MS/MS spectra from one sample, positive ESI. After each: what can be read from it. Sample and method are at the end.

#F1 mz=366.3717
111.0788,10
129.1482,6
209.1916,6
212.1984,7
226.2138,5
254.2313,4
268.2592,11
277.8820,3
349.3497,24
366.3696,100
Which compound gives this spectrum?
Best ion formula, uncertain: C24H48NO+. Retention 9.0 min.

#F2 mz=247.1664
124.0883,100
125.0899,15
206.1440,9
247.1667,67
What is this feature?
Best ion formula, uncertain: C12H19N6+. A better scan would help confirm this. Retention 8.0 min.

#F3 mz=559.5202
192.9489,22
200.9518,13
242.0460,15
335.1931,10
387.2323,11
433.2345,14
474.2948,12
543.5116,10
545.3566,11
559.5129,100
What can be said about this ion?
Best ion formula, uncertain: C34H68N2NaO2+. This ion alone may not settle the call. Retention 8.6 min.

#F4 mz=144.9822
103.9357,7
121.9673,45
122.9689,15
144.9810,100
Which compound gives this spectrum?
Best ion formula, uncertain: C5H2N2NaS+. A better scan would help confirm this. Retention 8.5 min.

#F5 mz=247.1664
124.0870,100 C6H10N3+ (loss of C6H9N3)
125.0724,10
125.0951,12
193.1196,15 C8H13N6+ (loss of C4H6)
247.1681,65 C12H19N6+ (precursor)
What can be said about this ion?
Best ion formula, uncertain: C12H19N6+. A better scan would help confirm this. (p = 0.90). Retention 7.6 min.

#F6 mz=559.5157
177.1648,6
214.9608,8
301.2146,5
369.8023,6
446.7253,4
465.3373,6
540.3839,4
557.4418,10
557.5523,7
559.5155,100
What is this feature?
Best ion formula, uncertain: C34H68N2NaO2+. This ion alone may not settle the call. Retention 8.6 min.

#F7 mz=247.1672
124.0852,100 C6H10N3+ (loss of C6H9N3)
148.0869,8 C8H10N3+ (loss of C4H9N3)
165.1121,10 C8H13N4+ (loss of C4H6N2)
189.1133,8 C10H13N4+ (loss of C2H6N2)
206.1373,12 C10H16N5+ (loss of C2H3N)
247.1644,59 C12H19N6+ (precursor)
What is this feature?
Best ion formula, uncertain: C12H19N6+. A better scan would help confirm this. (p = 0.81). Retention 8.5 min.

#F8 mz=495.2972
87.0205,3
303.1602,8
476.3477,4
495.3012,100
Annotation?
Composition C29H45NaO3P+; not identified further. This ion alone may not settle the call. Retention 8.4 min.

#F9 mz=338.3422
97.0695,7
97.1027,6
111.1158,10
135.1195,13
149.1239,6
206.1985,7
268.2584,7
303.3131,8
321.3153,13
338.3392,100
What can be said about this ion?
Composition C22H44NO+; not identified further. A better scan would help confirm this. Retention 8.4 min.

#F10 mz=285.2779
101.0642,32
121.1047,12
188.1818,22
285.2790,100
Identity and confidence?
Best ion formula, uncertain: C18H37O2+. Retention 8.2 min.

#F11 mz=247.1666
107.9730,10
124.0865,100 C6H10N3+ (loss of C6H9N3)
247.1688,45
Best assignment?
Composition C12H19N6+; not identified further. A better scan would help confirm this. (p = 0.96). Retention 7.8 min.

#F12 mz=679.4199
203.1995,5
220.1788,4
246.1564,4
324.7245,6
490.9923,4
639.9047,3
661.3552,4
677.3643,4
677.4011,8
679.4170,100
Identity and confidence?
Best ion formula, uncertain: C39H60NaO8+. This ion alone may not settle the call. Retention 7.4 min.

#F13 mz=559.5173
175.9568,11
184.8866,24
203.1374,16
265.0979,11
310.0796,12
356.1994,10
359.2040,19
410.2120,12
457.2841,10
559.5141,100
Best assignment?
Best ion formula, uncertain: C34H68N2NaO2+. This ion alone may not settle the call. Retention 8.5 min.

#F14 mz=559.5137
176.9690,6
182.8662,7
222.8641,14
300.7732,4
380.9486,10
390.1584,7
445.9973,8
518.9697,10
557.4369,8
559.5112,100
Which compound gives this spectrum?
Best ion formula, uncertain: C34H68N2NaO2+. This ion alone may not settle the call. Retention 8.6 min.

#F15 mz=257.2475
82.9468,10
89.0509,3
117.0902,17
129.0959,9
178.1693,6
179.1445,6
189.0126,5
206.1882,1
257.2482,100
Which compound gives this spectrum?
Composition C16H33O2+; not identified further. A better scan would help confirm this. Retention 7.7 min.

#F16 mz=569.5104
230.0500,22
299.2602,100 C18H35O3+
300.2561,40
327.2505,26 C19H35O4+
327.2867,63 C20H39O3+
551.5069,67 C35H67O4+ (loss of H2O)
552.5071,39
553.5115,27
566.5808,24
567.4374,24
What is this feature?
C35H69O5+; most likely C35H68O5 as [M+H]+. No structure assigned. A better scan would help confirm this. (p = 0.71). Retention 9.3 min.

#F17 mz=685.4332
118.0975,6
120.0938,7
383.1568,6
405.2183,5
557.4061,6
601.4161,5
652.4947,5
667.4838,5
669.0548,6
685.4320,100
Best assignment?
Composition C42H63NaO4P+; not identified further. This ion alone may not settle the call. Retention 9.3 min.

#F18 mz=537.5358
140.0693,7 C7H10NO2+
239.0320,7
281.2943,31 C18H37N2+
282.2765,100 C18H36NO+
283.2823,14
299.3045,18 C18H39N2O+
300.2942,7
327.2068,9
519.4609,9
537.5347,77 C34H69N2O2+ (precursor)
What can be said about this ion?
Tentatively N-[2-(hexadecanoylamino)ethyl]hexadecanamide, CCCCCCCCCCCCCCCC(=O)NCCNC(=O)CCCCCCCCCCCCCCC or a related isomer (C34H68N2O2, [M+H]+). Class: Fatty Acyls. (p = 0.69). Retention 8.5 min.
Structure candidates for C34H68N2O2 [M+H]+, most likely first: N-[2-(hexadecanoylamino)ethyl]hexadecanamide, CCCCCCCCCCCCCCCC(=O)NCCNC(=O)CCCCCCCCCCCCCCC: 69%; not listed: 31%

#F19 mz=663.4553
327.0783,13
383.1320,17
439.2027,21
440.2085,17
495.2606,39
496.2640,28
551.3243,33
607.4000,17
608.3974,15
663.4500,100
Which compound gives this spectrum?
C42H64O4P+; most likely C42H63O4P as [M+H]+. No structure assigned. Retention 9.3 min.

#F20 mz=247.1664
124.0860,98 C6H10N3+ (loss of C6H9N3)
148.0839,8
165.1167,7
206.1366,13
247.1673,100 C12H19N6+ (precursor)
What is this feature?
Best ion formula, uncertain: C12H19N6+. A better scan would help confirm this. (p = 0.90). Retention 7.9 min.

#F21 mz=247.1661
88.0150,9
124.0875,100 C6H10N3+ (loss of C6H9N3)
125.0907,9
203.0164,9
247.1666,56 C12H19N6+ (precursor)
Identity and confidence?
Composition C12H19N6+; not identified further. A better scan would help confirm this. (p = 0.92). Retention 7.5 min.

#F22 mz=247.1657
124.0697,25
124.0868,84 C6H10N3+ (loss of C6H9N3)
125.0884,15
165.1114,23 C8H13N4+ (loss of C4H6N2)
230.1395,6 C12H16N5+ (loss of NH3)
247.1672,100 C12H19N6+ (precursor)
What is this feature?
Best ion formula, uncertain: C12H19N6+. A better scan would help confirm this. (p = 0.90). Retention 8.5 min.

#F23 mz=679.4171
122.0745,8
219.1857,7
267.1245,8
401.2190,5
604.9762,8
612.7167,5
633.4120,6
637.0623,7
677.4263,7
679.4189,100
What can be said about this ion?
Composition C39H60NaO8+; not identified further. This ion alone may not settle the call. Retention 7.4 min.

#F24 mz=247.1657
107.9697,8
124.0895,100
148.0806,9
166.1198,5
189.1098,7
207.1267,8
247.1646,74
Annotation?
Best ion formula, uncertain: C12H19N6+. A better scan would help confirm this. Some main peaks are unassigned, so the spectrum may be mixed. Retention 8.5 min.

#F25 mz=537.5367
107.9716,8
281.2933,28 C18H37N2+
282.2776,100 C18H36NO+
283.2795,12
299.3140,16
327.3345,11 C20H43N2O+
393.9773,6
446.7359,8
495.2942,27
496.2967,8
What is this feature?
Tentatively N-[2-(hexadecanoylamino)ethyl]hexadecanamide, CCCCCCCCCCCCCCCC(=O)NCCNC(=O)CCCCCCCCCCCCCCC or a related isomer (C34H68N2O2, [M+H]+). Class: Fatty Acyls. A better scan would help confirm this. (p = 0.63). Retention 8.5 min.
Structure candidates for C34H68N2O2 [M+H]+, most likely first: N-[2-(hexadecanoylamino)ethyl]hexadecanamide, CCCCCCCCCCCCCCCC(=O)NCCNC(=O)CCCCCCCCCCCCCCC: 63%; not listed: 37%

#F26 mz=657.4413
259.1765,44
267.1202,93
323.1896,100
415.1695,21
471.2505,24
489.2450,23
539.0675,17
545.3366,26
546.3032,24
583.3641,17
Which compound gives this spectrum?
Best ion formula, uncertain: C39H61O8+. A better scan would help confirm this. Some main peaks are unassigned, so the spectrum may be mixed. Retention 7.4 min.

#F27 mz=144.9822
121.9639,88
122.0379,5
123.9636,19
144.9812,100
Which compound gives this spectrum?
Composition C5H2N2NaS+; not identified further. A better scan would help confirm this. Retention 8.4 min.

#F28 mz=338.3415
95.0847,3 C7H11+
97.1001,3 C7H13+
142.1212,2 C8H16NO+ (loss of C14H28)
156.1342,3
240.2358,3
254.2558,3
303.3045,4 C22H39+ (loss of H2O + NH3)
321.3149,11 C22H41O+ (loss of NH3)
322.3164,3
338.3402,100 C22H44NO+ (precursor)
Identity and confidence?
A weak lead: FA 22:1 amide, C22H43NO, [M+H]+. (p = 0.58). Retention 8.4 min.

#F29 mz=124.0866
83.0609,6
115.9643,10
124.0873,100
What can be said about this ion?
Best ion formula, uncertain: C6H10N3+. A better scan would help confirm this. Retention 7.8 min.

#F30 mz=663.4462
87.0434,22
157.1136,17
383.1145,20
383.1496,22
440.1650,17
441.2209,19 C26H34O4P+
495.2661,74 C30H40O4P+ (loss of C12H24)
496.2582,32
551.3253,49 C34H48O4P+ (loss of C8H16)
663.4456,100 C42H64O4P+ (precursor)
Annotation?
C42H64O4P+; most likely C42H63O4P as [M+H]+. No structure assigned. A better scan would help confirm this. (p = 0.81). Retention 9.3 min.
Structure candidates for C42H63O4P [M+H]+, most likely first: Tris(2,4-di-tert-butylphenyl)phosphate, CC(C)(C)c1ccc(OP(=O)(Oc2ccc(C(C)(C)C)cc2C(C)(C)C)Oc2ccc(C(C)(C)C)cc2C(C)(C)C)c(C(C)(C)C)c1: 31%; tris(2,5-ditert-butylphenyl) phosphate, CC(C)(C)c1ccc(C(C)(C)C)c(OP(=O)(Oc2cc(C(C)(C)C)ccc2C(C)(C)C)Oc2cc(C(C)(C)C)ccc2C(C)(C)C)c1: 3%; not listed: 66%

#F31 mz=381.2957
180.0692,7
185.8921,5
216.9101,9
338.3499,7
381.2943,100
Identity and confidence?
Best ion formula, uncertain: C21H42NaO4+. This ion alone may not settle the call. Retention 7.9 min.

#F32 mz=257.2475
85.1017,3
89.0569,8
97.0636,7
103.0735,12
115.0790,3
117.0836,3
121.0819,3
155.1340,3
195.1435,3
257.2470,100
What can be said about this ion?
Tentatively Ethyl myristate, CCCCCCCCCCCCCC(=O)OCC or a related isomer (C16H32O2, [M+H]+). Retention 7.6 min.

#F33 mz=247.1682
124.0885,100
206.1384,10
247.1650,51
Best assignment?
Composition C12H19N6+; not identified further. A better scan would help confirm this. Retention 7.4 min.

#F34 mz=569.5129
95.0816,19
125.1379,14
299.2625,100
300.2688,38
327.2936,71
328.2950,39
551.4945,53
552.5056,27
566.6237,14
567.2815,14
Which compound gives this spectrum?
Composition C35H69O5+; not identified further. A better scan would help confirm this. Some main peaks are unassigned, so the spectrum may be mixed. Retention 9.3 min.

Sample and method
Species: Staphylococcus aureus
Instrument: maXis
Material: bacterial isolate extract
Clinical group: atopic dermatitis
Extract: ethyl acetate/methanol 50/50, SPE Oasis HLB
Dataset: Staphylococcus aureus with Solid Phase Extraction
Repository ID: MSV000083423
